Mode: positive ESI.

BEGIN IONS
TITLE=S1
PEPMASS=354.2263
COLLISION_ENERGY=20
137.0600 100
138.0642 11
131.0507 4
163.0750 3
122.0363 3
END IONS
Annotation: Tentative composition C19H32NO5+. Observed at 41 s.
Possible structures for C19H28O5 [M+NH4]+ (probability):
[6]-Gingerol monoacetate, CCCCCC(CC(=O)CCc1ccc(O)c(OC)c1)OC(C)=O (0.21)
CCCCCC(=O)C(CCO)C(=O)CCc1ccc(O)c(OC)c1 (0.03)
none of these (0.76)

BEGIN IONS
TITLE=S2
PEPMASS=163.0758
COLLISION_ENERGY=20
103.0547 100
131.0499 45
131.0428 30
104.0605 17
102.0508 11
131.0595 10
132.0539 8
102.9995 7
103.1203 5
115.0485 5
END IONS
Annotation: [M+H-H2O]+ of C10H12O3; a weak lead is Coniferyl alcohol, COc1cc(C=CCO)ccc1O or something close to it. This scan alone may not settle the call. Observed at 42 s.
Possible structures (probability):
Methylcinnamate, COC(=O)C=Cc1ccccc1 as [M+H]+ (0.28)
Coniferyl alcohol, COc1cc(C=CCO)ccc1O as [M+H-H2O]+ (0.11)
none of these (0.61)

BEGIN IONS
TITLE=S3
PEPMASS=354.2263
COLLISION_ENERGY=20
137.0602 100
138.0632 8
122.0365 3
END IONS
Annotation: Tentative composition C19H32NO5+. Observed at 42 s.
Possible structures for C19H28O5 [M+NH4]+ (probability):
[6]-Gingerol monoacetate, CCCCCC(CC(=O)CCc1ccc(O)c(OC)c1)OC(C)=O (0.21)
CCCCCC(=O)C(CCO)C(=O)CCc1ccc(O)c(OC)c1 (0.03)
none of these (0.76)

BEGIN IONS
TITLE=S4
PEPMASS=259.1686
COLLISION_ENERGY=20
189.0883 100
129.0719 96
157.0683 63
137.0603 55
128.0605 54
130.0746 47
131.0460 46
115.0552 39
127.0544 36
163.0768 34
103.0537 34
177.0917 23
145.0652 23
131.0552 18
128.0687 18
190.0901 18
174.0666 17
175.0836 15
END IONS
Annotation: Ion formula C17H23O2+; adduct and structure open. This scan alone may not settle the call. Much of the strong signal is not assigned to this ion. Observed at 43 s.

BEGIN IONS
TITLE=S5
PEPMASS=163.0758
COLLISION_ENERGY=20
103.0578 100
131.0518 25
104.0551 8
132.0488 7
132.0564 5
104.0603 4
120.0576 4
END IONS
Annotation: Ion formula C10H11O2+; adduct and structure open. This scan alone may not settle the call. Much of the strong signal is not assigned to this ion. Observed at 43 s.

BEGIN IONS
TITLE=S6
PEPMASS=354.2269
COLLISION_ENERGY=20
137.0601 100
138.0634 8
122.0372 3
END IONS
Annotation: Tentative composition C19H32NO5+. Observed at 44 s.
Possible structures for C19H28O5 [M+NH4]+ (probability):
[6]-Gingerol monoacetate, CCCCCC(CC(=O)CCc1ccc(O)c(OC)c1)OC(C)=O (0.21)
CCCCCC(=O)C(CCO)C(=O)CCc1ccc(O)c(OC)c1 (0.03)
none of these (0.76)

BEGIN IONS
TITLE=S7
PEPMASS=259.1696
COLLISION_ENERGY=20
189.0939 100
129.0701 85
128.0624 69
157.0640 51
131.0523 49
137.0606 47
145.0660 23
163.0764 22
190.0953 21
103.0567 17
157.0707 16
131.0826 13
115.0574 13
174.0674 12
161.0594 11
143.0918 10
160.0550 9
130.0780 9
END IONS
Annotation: Ion formula C17H23O2+; adduct and structure open. Observed at 44 s.
Possible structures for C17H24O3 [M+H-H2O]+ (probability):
shogaol, CCCCCC=CC(=O)CCc1ccc(O)c(OC)c1 (0.12)
none of these (0.88)

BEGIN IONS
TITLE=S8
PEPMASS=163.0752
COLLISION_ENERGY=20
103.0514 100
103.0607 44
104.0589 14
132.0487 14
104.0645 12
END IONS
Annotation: Tentative composition C10H11O2+. Much of the strong signal is not assigned to this ion. Observed at 44 s.

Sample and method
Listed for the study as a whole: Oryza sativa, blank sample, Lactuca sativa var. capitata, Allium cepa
Instrument: Waters Xevo G2 Q-Tof
Run details: tissue: rhizome; organism: Zingiber officinale
Dataset: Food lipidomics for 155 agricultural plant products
